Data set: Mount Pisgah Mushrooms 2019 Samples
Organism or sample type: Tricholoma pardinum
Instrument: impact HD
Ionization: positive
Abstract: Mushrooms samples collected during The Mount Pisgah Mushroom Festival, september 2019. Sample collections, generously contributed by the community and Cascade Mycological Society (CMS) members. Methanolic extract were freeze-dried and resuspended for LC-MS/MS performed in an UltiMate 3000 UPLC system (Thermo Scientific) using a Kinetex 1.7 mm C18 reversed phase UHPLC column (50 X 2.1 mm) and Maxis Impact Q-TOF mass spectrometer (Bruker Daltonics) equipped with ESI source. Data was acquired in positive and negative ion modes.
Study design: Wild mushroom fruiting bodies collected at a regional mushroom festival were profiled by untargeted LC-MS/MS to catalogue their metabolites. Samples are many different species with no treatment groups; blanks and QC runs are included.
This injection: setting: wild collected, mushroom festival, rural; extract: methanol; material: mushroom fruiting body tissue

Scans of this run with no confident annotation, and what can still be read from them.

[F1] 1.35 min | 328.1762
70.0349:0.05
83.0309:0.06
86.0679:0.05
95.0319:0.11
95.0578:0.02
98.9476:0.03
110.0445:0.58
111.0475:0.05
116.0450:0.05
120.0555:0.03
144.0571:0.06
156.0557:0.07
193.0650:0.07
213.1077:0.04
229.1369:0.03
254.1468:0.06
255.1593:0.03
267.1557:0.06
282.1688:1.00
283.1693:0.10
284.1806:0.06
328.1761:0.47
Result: Mass differences fit CH2O2 to 282.1688. Tentative formulas, best first: C16H26NO6+ 0.60. The first would be C16H25NO6 as [M+H]+. Assuming C16H26NO6+: fragment formulas: 282.1688 C15H24NO4+, 110.0445 C2H8NO4+. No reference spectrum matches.

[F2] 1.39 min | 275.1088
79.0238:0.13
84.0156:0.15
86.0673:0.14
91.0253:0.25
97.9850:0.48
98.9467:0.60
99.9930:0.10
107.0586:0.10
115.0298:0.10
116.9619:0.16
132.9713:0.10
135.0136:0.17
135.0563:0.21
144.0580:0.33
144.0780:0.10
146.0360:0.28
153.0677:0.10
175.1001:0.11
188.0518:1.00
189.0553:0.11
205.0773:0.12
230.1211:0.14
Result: No formula scored well. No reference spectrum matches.

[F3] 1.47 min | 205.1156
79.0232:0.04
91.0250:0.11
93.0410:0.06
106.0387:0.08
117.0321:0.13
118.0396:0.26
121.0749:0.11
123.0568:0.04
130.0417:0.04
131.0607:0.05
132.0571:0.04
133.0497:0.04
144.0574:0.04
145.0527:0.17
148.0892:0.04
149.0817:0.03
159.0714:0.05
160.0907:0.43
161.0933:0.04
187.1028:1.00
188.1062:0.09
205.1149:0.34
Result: No formula scored well. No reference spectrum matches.

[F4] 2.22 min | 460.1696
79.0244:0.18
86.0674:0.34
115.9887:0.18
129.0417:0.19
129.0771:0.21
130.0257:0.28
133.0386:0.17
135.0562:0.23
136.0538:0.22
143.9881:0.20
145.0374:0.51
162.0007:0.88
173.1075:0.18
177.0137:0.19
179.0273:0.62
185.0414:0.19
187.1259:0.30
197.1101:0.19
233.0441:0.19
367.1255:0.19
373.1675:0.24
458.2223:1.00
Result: Fragments with one fitting formula: 173.1075 C11H13N2+. No formula scored well. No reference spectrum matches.

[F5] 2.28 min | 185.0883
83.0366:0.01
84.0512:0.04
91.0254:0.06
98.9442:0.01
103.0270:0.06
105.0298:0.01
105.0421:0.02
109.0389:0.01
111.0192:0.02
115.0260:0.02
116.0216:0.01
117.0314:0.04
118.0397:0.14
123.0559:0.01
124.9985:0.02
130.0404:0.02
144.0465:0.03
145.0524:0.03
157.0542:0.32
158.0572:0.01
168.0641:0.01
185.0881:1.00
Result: No formula scored well. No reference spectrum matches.

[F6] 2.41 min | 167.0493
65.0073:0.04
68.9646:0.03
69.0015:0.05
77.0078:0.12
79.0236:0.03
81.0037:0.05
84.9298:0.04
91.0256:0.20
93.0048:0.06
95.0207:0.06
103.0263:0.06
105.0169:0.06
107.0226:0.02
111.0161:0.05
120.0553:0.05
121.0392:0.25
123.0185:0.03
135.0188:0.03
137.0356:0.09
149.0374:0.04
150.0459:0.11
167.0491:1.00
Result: Mass differences fit H2O to 149.0374. Fragments with one fitting formula: 120.0553 C6H6N3+. No formula scored well. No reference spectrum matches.

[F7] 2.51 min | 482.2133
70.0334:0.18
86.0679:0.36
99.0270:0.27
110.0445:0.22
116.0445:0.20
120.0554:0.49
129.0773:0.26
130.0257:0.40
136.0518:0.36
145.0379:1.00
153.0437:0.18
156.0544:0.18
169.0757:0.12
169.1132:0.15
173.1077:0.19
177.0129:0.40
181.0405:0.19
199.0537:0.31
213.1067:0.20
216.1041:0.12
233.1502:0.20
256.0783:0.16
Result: Fragments with one fitting formula: 173.1077 C11H13N2+, 120.0554 C6H6N3+. No formula scored well. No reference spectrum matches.

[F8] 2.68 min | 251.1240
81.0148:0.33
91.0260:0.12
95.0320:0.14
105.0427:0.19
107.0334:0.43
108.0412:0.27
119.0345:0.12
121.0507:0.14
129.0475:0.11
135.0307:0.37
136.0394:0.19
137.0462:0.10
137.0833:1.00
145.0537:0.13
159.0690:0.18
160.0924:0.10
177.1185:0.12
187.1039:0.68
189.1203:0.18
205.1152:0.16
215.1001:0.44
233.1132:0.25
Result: Best ion formula, uncertain: C9H19N2O6+.
Assigned peaks: 233.1132 = C9H17N2O5+ (loss of H2O); 137.0833 = C8H11NO+•; 136.0394 = C7H6NO2+ (loss of C2H13NO4); 135.0307 = C7H5NO2+•; 119.0345 = C4H7O4+ (loss of C5H12N2O2); 107.0334 = C3H7O4+ (loss of C6H12N2O2)
Structure candidates for C9H18N2O6 [M+H]+, most likely first: 38% CC(O)C(N)C1OC(O)(C(=O)O)CC(O)C1N; 62% other

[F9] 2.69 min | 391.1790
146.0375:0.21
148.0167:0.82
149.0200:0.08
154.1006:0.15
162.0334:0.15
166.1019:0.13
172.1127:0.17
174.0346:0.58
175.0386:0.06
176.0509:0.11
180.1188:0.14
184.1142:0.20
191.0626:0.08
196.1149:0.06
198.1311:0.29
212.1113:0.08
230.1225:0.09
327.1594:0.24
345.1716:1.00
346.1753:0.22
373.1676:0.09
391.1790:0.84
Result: Mass differences fit CH2O2 to 345.1716. Fragments with one fitting formula: 172.1127 C12H14N+. No formula scored well. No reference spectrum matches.

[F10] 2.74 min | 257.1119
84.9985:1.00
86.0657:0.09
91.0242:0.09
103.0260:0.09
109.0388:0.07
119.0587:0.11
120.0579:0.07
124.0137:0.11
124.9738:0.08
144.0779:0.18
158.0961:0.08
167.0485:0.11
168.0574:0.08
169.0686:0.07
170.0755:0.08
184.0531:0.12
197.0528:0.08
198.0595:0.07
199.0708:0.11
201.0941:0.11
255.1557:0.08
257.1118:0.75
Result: Fragments with one fitting formula: 158.0961 C11H12N+, 109.0388 C5H5N2O+. No formula scored well. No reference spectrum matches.

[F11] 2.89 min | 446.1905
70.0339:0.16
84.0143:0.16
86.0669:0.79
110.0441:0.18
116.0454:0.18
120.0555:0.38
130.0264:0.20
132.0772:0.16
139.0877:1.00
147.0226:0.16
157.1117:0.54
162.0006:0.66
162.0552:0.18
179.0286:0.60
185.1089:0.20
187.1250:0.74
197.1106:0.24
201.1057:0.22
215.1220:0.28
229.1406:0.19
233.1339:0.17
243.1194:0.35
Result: Fragments with one fitting formula: 120.0555 C6H6N3+. No formula scored well. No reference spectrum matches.

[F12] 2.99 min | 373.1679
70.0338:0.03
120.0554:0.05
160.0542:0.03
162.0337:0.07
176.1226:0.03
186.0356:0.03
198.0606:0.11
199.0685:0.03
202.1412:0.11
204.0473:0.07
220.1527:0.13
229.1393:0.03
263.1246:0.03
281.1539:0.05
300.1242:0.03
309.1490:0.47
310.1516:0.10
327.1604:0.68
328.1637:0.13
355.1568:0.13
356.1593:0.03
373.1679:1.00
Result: Mass differences fit H2O to 355.1568, CH2O2 to 327.1604. Fragments with one fitting formula: 120.0554 C6H6N3+. No formula scored well. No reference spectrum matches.

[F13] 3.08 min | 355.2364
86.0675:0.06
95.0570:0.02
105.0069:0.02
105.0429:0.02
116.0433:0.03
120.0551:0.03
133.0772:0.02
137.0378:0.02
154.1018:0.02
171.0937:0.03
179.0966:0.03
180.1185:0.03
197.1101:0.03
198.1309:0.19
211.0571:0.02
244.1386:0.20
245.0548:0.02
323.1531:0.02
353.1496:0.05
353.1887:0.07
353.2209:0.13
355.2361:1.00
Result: Fragments with one fitting formula: 120.0551 C6H6N3+. No formula scored well. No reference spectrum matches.

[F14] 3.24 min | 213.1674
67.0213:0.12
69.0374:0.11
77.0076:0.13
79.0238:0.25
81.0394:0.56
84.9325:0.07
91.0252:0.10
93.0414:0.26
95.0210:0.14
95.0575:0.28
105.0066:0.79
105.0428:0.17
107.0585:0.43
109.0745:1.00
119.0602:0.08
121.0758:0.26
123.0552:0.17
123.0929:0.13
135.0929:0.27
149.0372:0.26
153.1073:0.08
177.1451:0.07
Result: No formula scored well. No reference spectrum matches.

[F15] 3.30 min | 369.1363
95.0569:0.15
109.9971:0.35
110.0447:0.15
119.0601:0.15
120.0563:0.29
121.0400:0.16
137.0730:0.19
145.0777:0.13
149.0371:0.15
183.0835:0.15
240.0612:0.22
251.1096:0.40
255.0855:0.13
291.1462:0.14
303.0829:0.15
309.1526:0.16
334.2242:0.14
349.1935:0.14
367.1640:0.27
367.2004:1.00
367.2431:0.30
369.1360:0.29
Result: Fragments with one fitting formula: 119.0601 C7H7N2+. No formula scored well. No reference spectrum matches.

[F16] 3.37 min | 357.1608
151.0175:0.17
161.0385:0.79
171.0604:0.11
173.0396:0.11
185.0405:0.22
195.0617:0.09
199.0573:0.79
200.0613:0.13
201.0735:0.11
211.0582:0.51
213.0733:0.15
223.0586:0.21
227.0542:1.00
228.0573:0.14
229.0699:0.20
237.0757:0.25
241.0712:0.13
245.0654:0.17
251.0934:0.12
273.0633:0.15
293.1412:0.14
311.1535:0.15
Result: Mass differences fit CH2O2 to 311.1535. No formula scored well. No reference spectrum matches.

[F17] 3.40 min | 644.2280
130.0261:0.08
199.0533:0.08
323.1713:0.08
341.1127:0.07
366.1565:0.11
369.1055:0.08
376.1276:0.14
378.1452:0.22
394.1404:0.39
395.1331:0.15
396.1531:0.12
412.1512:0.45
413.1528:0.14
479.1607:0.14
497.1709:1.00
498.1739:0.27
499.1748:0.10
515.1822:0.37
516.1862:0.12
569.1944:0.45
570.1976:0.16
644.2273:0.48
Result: Mass differences fit C2H5NO2 to 569.1944, C5H7NO3 to 515.1822. Tentative formulas, best first: C34H34N3O10+ 0.19. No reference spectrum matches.

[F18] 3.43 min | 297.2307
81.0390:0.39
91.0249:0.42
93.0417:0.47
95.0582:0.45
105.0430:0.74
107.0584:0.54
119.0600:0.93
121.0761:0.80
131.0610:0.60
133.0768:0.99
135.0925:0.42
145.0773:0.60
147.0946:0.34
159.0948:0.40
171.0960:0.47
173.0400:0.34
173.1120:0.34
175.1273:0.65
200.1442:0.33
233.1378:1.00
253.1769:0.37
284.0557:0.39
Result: Fragments with one fitting formula: 121.0761 C7H9N2+, 119.0600 C7H7N2+. No formula scored well. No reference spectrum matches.

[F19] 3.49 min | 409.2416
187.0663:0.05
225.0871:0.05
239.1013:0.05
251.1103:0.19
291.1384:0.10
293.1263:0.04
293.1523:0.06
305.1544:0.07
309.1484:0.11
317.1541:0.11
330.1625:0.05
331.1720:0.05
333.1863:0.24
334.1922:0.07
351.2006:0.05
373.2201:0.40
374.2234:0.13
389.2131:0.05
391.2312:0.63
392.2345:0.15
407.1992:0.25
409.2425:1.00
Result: Mass differences fit H2O to 391.2312, 2 H2O to 373.2201. No formula scored well. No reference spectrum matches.

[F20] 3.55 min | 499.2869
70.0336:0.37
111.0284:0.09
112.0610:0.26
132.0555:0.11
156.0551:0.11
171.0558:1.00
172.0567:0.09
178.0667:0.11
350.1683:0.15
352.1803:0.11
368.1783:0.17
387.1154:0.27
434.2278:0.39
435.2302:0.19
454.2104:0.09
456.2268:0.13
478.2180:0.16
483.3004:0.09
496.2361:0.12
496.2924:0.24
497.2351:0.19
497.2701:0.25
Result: Fragments with one fitting formula: 156.0551 C9H6N3+, 132.0555 C7H6N3+. No formula scored well. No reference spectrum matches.

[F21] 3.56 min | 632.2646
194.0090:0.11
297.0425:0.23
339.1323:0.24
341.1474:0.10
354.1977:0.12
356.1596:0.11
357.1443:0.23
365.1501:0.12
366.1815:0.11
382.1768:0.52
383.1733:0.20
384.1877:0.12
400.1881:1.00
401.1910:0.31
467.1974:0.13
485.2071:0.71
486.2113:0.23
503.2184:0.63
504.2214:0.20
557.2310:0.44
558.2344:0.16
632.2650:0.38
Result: Mass differences fit C2H5NO2 to 557.2310, C5H7NO3 to 503.2184. Tentative formulas, best first: C32H43NO10P+ 0.23. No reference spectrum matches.

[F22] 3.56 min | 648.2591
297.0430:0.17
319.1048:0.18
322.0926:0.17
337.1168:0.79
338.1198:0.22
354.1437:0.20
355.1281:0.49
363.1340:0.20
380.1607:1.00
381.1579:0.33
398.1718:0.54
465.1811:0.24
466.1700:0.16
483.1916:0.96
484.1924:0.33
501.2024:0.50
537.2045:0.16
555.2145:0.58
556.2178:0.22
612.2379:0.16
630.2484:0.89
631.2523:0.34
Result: Mass differences fit H2O to 630.2484, 2 H2O to 612.2379. Tentative formulas, best first: C32H43NO11P+ 0.82; C37H39NNaO8+ 0.11. The first would be C32H42NO11P as [M+H]+. Assuming C32H43NO11P+: main product ions: 630.2484 C32H41NO10P+, 612.2379 C32H39NO9P+, 555.2145 C30H36O8P+, 537.2045 C30H34O7P+, 501.2024 C27H34O7P+, 483.1916 C27H32O6P+, 465.1811 C27H30O5P+, 398.1718 C19H29NO6P+, 380.1607 C19H27NO5P+, 363.1340 C19H24O5P+, 322.0926 C15H16NO7+. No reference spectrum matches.
